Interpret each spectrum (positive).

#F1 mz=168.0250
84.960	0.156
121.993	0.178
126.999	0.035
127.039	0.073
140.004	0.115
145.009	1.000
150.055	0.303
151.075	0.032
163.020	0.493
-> Likely magnesium adduct ion: MgC4H6N3O3+. Estimated probability 0.63. Retention 1.1 min.

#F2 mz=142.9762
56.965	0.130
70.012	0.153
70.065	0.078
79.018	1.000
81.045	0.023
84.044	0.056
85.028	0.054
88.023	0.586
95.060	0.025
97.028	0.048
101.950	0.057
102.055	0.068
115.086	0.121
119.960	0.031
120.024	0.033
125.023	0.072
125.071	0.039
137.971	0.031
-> No formula scored well. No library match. Retention 1.1 min.

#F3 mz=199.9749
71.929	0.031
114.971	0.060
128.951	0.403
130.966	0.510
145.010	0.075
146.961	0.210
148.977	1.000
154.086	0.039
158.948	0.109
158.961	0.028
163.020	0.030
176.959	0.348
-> Likely inorganic or metal-containing ion. Estimated probability 0.80. Retention 1.1 min.

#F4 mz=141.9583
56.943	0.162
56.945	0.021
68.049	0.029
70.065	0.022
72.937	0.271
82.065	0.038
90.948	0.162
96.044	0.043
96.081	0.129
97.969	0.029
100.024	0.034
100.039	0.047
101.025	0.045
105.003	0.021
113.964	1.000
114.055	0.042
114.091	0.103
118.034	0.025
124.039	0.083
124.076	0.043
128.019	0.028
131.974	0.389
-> Likely inorganic or metal-containing ion. Estimated probability 0.80. Retention 1.2 min.

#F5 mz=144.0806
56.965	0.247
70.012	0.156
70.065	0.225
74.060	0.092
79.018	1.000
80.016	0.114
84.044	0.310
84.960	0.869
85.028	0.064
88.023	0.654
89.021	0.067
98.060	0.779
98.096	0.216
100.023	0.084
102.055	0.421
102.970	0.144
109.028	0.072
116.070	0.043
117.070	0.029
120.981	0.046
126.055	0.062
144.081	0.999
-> Ion formula probably C10H10N+. The call may need more than this one scan. Some main peaks are unassigned, so the spectrum may be mixed. Retention 3.6 min.

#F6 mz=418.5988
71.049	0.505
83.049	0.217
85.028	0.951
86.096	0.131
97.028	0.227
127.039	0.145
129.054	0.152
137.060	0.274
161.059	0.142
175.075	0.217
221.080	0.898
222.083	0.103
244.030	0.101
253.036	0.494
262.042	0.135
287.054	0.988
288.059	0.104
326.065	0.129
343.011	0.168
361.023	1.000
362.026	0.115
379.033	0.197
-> Small ions: 137.060 C8H9O2+, 129.054 C6H9O3+, 127.039 C6H7O3+, 97.028 C5H5O2+, 86.096 C5H12N+, 85.028 C4H5O2+, 83.049 C5H7O+, 71.049 C4H7O+. No formula scored well. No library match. Retention 4.0 min.

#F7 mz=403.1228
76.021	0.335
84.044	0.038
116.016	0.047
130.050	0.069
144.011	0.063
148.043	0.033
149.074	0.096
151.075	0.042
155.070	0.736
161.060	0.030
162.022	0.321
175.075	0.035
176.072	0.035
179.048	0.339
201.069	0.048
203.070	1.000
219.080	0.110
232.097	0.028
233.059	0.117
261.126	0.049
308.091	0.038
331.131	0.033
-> Small ions: 155.070 C8H11O3+, 130.050 C5H8NO3+. No formula scored well. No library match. Retention 4.3 min.

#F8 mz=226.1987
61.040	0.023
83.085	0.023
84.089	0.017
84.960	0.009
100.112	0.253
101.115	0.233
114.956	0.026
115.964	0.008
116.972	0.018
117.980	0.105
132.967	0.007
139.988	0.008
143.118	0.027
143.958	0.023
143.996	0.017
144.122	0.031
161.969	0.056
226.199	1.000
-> Composition C13H25N2O+; not identified further. The selected precursor is its M+1 isotope peak. Retention 8.9 min.

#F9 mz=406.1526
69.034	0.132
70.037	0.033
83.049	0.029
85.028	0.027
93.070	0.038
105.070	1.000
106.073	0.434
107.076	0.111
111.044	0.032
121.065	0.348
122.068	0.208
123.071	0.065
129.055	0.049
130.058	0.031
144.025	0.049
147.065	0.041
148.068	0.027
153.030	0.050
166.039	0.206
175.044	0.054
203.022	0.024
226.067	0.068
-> Small ions: 121.065 C8H9O+, 105.070 C8H9+, 69.034 C4H5O+. No formula scored well. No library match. Retention 9.2 min.

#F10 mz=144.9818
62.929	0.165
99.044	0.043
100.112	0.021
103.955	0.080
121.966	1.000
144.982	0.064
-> Likely inorganic or metal-containing ion. Estimated probability 0.80. Retention 10.6 min.

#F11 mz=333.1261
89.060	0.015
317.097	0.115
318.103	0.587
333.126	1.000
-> Candidate ion formulas, none certain: C17H21N2O3S+ 0.74. Top candidate: [M+H]+ of C17H20N2O3S. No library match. Retention 10.7 min.

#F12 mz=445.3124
57.070	0.080 [C4H9+]
58.073	0.017
89.060	0.191 [C4H9O2+]
90.063	0.064
121.065	0.126 [C8H9O+]
122.068	0.036
133.086	0.144 [C6H13O3+]
134.089	0.021
147.080	0.014 [C10H11O+]
154.050	0.015
165.091	0.086 [C10H13O2+]
166.095	0.044
177.113	0.017 [C8H17O4+]
199.073	0.018
200.076	0.016
209.118	0.014 [C12H17O3+]
210.121	0.018
233.189	0.019 [C16H25O+]
234.193	0.039
278.219	0.046
316.183	0.016
445.312	1.000 [C22H46NaO7+ precursor]
-> [M+Na]+ of C22H46O7; a weak lead is CCCCCCCCCCOCCOCCOCCOCCOCCOCCO or something close to it. Likely class: Organooxygen compounds. Another ion of the same compound would help confirm this. Estimated probability 0.58. Retention 10.8 min.

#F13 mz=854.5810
71.085	0.346 [C5H11+]
73.065	0.045 [C4H9O+]
85.101	0.213 [C6H13+]
87.044	0.299 [C4H7O2+]
89.060	1.000 [C4H9O2+]
117.091	0.021
121.065	0.105 [C8H9O+]
131.070	0.044 [C6H11O3+]
133.086	0.461 [C6H13O3+]
135.080	0.022
147.080	0.082 [C10H11O+]
149.096	0.057 [C10H13O+]
163.112	0.040 [C11H15O+]
165.091	0.058 [C10H13O2+]
177.112	0.071 [C8H17O4+]
247.205	0.246 [C17H27O+]
291.231	0.219 [C19H31O2+]
-> [M+NH4]+ of C43H80O15; a weak lead is CCCCCCCCCc1ccc(OCCOCCOCCOCCOCCOCCOCCOCCOCCOCCOCCOCCOCCOCCO)cc1 or something close to it. Likely class: Phenol ethers. Estimated probability 0.52. Retention 11.0 min.
Possible structures for C43H80O15 [M+NH4]+ (probability): 33% CCCCCCCCCc1ccc(OCCOCCOCCOCCOCCOCCOCCOCCOCCOCCOCCOCCOCCOCCO)cc1 | 6% CCC(C)CCC(CC)c1ccc(OCCOCCOCCOCCOCCOCCOCCOCCOCCOCCOCCOCCOCCOCCO)cc1 | 4% CCCCCCC(C)(C)c1ccc(OCCOCCOCCOCCOCCOCCOCCOCCOCCOCCOCCOCCOCCOCCO)cc1 | 57% something else

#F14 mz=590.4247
57.070	0.120 [C4H9+]
71.085	0.336 [C5H11+]
85.101	0.196 [C6H13+]
87.044	0.113 [C4H7O2+]
89.060	1.000
121.065	0.242 [C8H9O+]
131.070	0.023
133.086	0.528
135.080	0.035
147.080	0.098 [C10H11O+]
149.096	0.070 [C10H13O+]
163.112	0.039
165.091	0.171 [C10H13O2+]
177.112	0.066
209.117	0.043 [C12H17O3+]
247.205	0.251 [C17H27O+]
291.231	0.258 [C19H31O2+]
-> [M+NH4]+ of C31H56O9; a weak lead is CCCCCCCCCc1ccc(OCCOCCOCCOCCOCCOCCOCCOCCO)cc1 or something close to it. Likely class: Phenol ethers. Estimated probability 0.52. Retention 11.2 min.
Possible structures for C31H56O9 [M+NH4]+ (probability): 21% CCCCCCCCCc1ccc(OCCOCCOCCOCCOCCOCCOCCOCCO)cc1 | 20% CCCCCCC(C)(C)c1ccc(OCCOCCOCCOCCOCCOCCOCCOCCO)cc1 | 59% something else

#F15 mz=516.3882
57.070	0.167 [C4H9+]
71.085	0.291 [C5H11+]
85.101	0.296 [C6H13+]
87.044	0.050 [C4H7O2+]
89.060	1.000
121.065	0.487 [C8H9O+]
133.086	0.535
147.080	0.104 [C10H11O+]
163.112	0.045 [C11H15O+]
165.091	0.350 [C10H13O2+]
177.112	0.075
209.117	0.130 [C12H17O3+]
261.221	0.210 [C18H29O+]
305.247	0.183
-> [M+NH4]+ of C28H50O7; a weak lead is CCCCCCCCCCc1ccc(OCCOCCOCCOCCOCCOCCO)cc1 or something close to it. Estimated probability 0.52. Retention 11.3 min.
Possible structures for C28H50O7 [M+NH4]+ (probability): 30% CCCCCCCCCCc1ccc(OCCOCCOCCOCCOCCOCCO)cc1 | 3% CCCCCCCC(C)(C)c1ccc(OCCOCCOCCOCCOCCOCCO)cc1 (in silico) | 67% something else

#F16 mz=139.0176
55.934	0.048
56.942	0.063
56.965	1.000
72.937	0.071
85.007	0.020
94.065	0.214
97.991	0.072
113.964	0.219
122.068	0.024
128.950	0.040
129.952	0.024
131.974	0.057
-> Likely inorganic or metal-containing ion. Estimated probability 0.80. Retention 13.5 min.

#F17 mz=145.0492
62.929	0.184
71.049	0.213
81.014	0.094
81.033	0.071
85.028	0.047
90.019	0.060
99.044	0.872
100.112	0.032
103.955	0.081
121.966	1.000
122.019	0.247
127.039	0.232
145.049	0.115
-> Composition C6H9O4+; not identified further. Retention 13.5 min.

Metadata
Sample origin: Nicotiana benthamiana
Instrument: Q Exactive
Preparation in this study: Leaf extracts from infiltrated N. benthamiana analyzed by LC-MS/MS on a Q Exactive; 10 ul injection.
Genotype: expressing PmSPS1
Material: leaf
Treatment: no labeled substrate
Study: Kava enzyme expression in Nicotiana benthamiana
Keywords: isotope labeling, Nicotiana benthamiana expression, kavalactone biosynthesis
Repository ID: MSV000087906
